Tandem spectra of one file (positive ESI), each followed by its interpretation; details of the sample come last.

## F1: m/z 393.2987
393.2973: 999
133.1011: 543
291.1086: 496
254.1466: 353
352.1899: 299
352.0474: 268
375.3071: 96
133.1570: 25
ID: Likely formula C24H40O4 ([M+H]+, ion C24H41O4+). Retention 14.4 min.

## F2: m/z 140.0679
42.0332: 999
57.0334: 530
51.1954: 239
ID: Tentative composition C5H11NNaO2+. This scan alone may not settle the call. Retention 14.5 min.
Structure candidates for C5H11NO2 [M+Na]+, most likely first: VALINE, CC(C)C(N)C(=O)O (0.28); Isovaline, CCC(C)(N)C(=O)O (0.07); 4-aminopentanoic acid, CC(N)CCC(=O)O (0.05); something else (0.60)
Peak assignments: m/z 42.0332 C2H4N+; m/z 57.0334 C3H5O+

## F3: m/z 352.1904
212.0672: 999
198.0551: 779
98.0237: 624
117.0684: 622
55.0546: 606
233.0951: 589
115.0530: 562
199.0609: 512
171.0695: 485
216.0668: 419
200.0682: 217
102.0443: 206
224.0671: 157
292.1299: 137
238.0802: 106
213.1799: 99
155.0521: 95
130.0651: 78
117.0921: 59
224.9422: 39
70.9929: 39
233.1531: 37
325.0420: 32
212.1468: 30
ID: The ion is C22H26NO3+. This scan alone may not settle the call. Retention 14.7 min.

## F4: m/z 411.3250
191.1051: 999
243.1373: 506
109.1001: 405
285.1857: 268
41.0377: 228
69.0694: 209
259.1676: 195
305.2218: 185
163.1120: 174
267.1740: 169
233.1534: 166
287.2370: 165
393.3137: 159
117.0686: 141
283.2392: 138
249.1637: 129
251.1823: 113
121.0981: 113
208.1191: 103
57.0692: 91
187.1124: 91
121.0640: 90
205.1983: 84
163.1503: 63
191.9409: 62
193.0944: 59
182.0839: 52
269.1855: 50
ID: Likely formula C28H42O2 ([M+H]+, ion C28H43O2+). Retention 14.1 min.
Structure candidates, most likely first: beta-Tocotrienol, CC(C)=CCCC(C)=CCCC(C)=CCCC1(C)CCc2c(C)c(O)cc(C)c2O1 as [M+H]+ (0.34); 3beta,5alpha-dihydroxyergosta-7,22-dien-6-one, CC(C)C(C)C=CC(C)C1CCC2C3=CC(=O)C4(O)CC(O)CCC4(C)C3CCC21C as [M+H-H2O]+ (0.12); CC(C)=CCCC(C)=CCCC(C)=CCCC1(C)CCc2c(cc(C)c(O)c2C)O1 as [M+H]+ (0.09); CC(C)=CCCC(C)=CCCC(C)=CCCC1(C)CCc2cc(C)c(C)c(O)c2O1 as [M+H]+ (0.05); gamma-Tocotrienol, CC(C)=CCCC(C)=CCCC(C)=CCCC1(C)CCc2cc(O)c(C)c(C)c2O1 as [M+H]+ (0.04); something else (0.36)
Peak assignments: m/z 41.0377 C3H5+; m/z 57.0692 C4H9+; m/z 69.0694 C5H9+; m/z 109.1001 C8H13+; m/z 121.0640 C8H9O+; m/z 163.1120 C11H15O+; m/z 187.1124 C13H15O+; m/z 233.1534 C15H21O2+; m/z 243.1373 C16H19O2+; m/z 267.1740 C19H23O+; m/z 285.1857 C19H25O2+; m/z 287.2370 C20H31O+; m/z 393.3137 C28H41O+

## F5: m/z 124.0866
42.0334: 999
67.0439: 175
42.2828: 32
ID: Likely formula C6H9N3 ([M+H]+, ion C6H10N3+). Retention 14.1 min.
Structure candidates for C6H9N3 [M+H]+, most likely first: Ampyzine, CN(C)c1cnccn1 (0.26); something else (0.74)
Peak assignments: m/z 42.0334 C2H4N+

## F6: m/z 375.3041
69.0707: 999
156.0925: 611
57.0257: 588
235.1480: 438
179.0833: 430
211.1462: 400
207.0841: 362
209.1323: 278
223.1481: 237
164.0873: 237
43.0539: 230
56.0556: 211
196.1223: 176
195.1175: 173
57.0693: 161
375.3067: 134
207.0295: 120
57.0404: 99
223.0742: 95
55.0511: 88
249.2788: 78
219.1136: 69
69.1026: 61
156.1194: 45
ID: The ion is C28H39+. This scan alone may not settle the call. Retention 13.8 min.
Peak assignments: m/z 43.0539 C3H7+; m/z 57.0693 C4H9+; m/z 69.0707 C5H9+; m/z 156.0925 C12H12+•; m/z 195.1175 C15H15+; m/z 209.1323 C16H17+; m/z 223.1481 C17H19+; m/z 235.1480 C18H19+; m/z 375.3067 C28H39+ (precursor)

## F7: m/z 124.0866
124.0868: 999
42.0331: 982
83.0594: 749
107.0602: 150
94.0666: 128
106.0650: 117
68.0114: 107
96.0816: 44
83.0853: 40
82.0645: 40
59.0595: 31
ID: The ion is C6H10N3+. This scan alone may not settle the call. Retention 14.8 min.
Peak assignments: m/z 42.0331 C2H4N+; m/z 82.0645 C5H8N+; m/z 83.0594 C4H7N2+; m/z 107.0602 C6H7N2+; m/z 124.0868 C6H10N3+ (precursor)

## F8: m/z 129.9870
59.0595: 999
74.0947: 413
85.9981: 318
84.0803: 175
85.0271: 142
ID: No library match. No confident formula. Losses from the precursor: CO2 to 85.9981. Retention 14.7 min.

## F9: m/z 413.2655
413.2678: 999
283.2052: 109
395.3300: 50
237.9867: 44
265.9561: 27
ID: Likely formula C24H38O4 ([M+Na]+, ion C24H38NaO4+). Retention 14.5 min.

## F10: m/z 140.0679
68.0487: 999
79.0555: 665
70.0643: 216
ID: Tentative composition C5H11NNaO2+. This scan alone may not settle the call. Retention 14.4 min.
Structure candidates for C5H11NO2 [M+Na]+, most likely first: VALINE, CC(C)C(N)C(=O)O (0.18); something else (0.82)
Peak assignments: m/z 68.0487 C4H6N+; m/z 70.0643 C4H8N+

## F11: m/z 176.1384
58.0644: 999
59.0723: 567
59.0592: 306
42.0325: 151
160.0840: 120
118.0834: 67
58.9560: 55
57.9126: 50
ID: Tentative composition C7H18N3O2+. This scan alone may not settle the call. Retention 14.6 min.
Peak assignments: m/z 58.0644 C3H8N+

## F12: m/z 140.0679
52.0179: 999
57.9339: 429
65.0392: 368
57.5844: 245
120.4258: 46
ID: Tentative composition C5H11NNaO2+. This scan alone may not settle the call. Retention 14.0 min.
Structure candidates for C5H11NO2 [M+Na]+, most likely first: VALINE, CC(C)C(N)C(=O)O (0.11); Isovaline, CCC(C)(N)C(=O)O (0.05); 2-(methylamino)butanoic acid, CCC(NC)C(=O)O (0.03); something else (0.81)
Peak assignments: m/z 52.0179 C3H2N+; m/z 65.0392 C5H5+

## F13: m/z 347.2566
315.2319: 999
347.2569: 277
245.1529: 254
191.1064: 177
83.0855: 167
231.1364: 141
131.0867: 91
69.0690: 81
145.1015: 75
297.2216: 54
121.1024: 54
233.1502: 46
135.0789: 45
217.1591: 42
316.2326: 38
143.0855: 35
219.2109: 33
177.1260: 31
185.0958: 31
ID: Tentative composition C22H35O3+. Retention 13.8 min.
Peak assignments: m/z 69.0690 C5H9+; m/z 83.0855 C6H11+; m/z 145.1015 C11H13+; m/z 191.1064 C12H15O2+; m/z 217.1591 C15H21O+; m/z 245.1529 C16H21O2+; m/z 297.2216 C21H29O+; m/z 315.2319 C21H31O2+; m/z 347.2569 C22H35O3+ (precursor)

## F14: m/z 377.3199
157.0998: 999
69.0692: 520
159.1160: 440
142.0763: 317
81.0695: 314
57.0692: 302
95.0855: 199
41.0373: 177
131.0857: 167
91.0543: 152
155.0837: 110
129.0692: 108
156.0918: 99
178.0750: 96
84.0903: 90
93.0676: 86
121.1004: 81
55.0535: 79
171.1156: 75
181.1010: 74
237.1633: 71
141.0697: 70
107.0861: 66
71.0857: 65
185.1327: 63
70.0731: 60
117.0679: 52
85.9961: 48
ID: The ion is C28H41+. Retention 14.0 min.
Peak assignments: m/z 55.0535 C4H7+; m/z 57.0692 C4H9+; m/z 69.0692 C5H9+; m/z 71.0857 C5H11+; m/z 81.0695 C6H9+; m/z 91.0543 C7H7+; m/z 95.0855 C7H11+; m/z 107.0861 C8H11+; m/z 121.1004 C9H13+; m/z 129.0692 C10H9+; m/z 131.0857 C10H11+; m/z 141.0697 C11H9+; m/z 159.1160 C12H15+; m/z 181.1010 C14H13+; m/z 185.1327 C14H17+; m/z 237.1633 C18H21+

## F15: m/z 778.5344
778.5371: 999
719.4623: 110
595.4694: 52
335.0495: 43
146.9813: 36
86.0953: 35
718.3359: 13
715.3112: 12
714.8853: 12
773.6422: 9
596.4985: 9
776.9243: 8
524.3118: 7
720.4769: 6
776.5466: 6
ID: Likely formula C42H78NO8P ([M+Na]+, ion C42H78NNaO8P+). Likely class: Glycerophospholipids. This scan alone may not settle the call. Retention 14.8 min.
Peak assignments: m/z 146.9813 C2H5NaO4P+; m/z 719.4623 C39H69NaO8P+; m/z 778.5371 C42H78NNaO8P+ (precursor)

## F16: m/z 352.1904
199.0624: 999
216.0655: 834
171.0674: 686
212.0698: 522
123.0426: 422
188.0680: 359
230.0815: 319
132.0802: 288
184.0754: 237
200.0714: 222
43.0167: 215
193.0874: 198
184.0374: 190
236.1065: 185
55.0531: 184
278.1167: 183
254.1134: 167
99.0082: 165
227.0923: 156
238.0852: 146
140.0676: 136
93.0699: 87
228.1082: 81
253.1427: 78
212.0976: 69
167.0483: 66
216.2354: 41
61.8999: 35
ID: Tentative composition C22H26NO3+. Retention 14.3 min.
Peak assignments: m/z 93.0699 C7H9+; m/z 99.0082 C4H3O3+; m/z 132.0802 C9H10N+; m/z 167.0483 C12H7O+; m/z 171.0674 C11H9NO+•; m/z 184.0754 C12H10NO+; m/z 193.0874 C14H11N+•; m/z 199.0624 C12H9NO2+•; m/z 212.0698 C13H10NO2+; m/z 216.0655 C12H10NO3+; m/z 230.0815 C13H12NO3+; m/z 236.1065 C16H14NO+; m/z 238.0852 C15H12NO2+; m/z 278.1167 C18H16NO2+

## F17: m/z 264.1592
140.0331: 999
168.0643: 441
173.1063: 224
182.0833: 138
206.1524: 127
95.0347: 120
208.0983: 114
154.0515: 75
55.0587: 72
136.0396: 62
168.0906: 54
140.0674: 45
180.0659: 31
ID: The ion is C15H22NO3+. This scan alone may not settle the call. Retention 14.3 min.

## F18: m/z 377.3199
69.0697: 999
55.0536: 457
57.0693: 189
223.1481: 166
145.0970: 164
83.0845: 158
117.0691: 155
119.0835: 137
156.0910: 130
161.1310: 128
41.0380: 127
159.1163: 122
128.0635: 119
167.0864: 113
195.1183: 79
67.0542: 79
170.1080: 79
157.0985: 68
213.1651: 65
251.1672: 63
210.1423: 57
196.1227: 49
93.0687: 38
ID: Tentative composition C28H41+. Retention 14.8 min.
Peak assignments: m/z 41.0380 C3H5+; m/z 55.0536 C4H7+; m/z 57.0693 C4H9+; m/z 67.0542 C5H7+; m/z 69.0697 C5H9+; m/z 83.0845 C6H11+; m/z 117.0691 C9H9+; m/z 159.1163 C12H15+; m/z 223.1481 C17H19+

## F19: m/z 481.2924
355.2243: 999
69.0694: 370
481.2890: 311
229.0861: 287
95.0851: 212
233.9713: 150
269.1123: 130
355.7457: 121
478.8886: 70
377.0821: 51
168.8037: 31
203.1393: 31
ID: Likely formula C28H42O5 ([M+Na]+, ion C28H42NaO5+). Likely class: Prenol lipids. This scan alone may not settle the call. Retention 15.0 min.
Structure candidates for C28H42O5 [M+Na]+, most likely first: Chaxine B, CC(C)C(C)C=CC(C)C1CCC2C(=CC(=O)OC3(C)CCC(O)CC3=O)C(=O)CCC21C (0.29); CC(C)C(C)C=CC(C)C1CCC2C(=CC(=O)OC3CCC(C)(O)C(=O)C3)C(=O)CCC21C (0.04); something else (0.67)
Peak assignments: m/z 69.0694 C5H9+; m/z 95.0851 C7H11+; m/z 229.0861 C14H13O3+; m/z 355.2243 C21H32NaO3+; m/z 481.2890 C28H42NaO5+ (precursor)

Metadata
Sample origin: Aspergillus section Flavi
MS platform: Agilent Quadrupole Time-of-Flight LC/MS
Preparation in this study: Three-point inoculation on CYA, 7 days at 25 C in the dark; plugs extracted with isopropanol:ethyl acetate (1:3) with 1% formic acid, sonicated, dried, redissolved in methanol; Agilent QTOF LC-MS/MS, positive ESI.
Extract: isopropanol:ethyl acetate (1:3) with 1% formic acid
Time: 7 days
Material: agar culture plugs
Medium: Czapek yeast agar (CYA)
Study: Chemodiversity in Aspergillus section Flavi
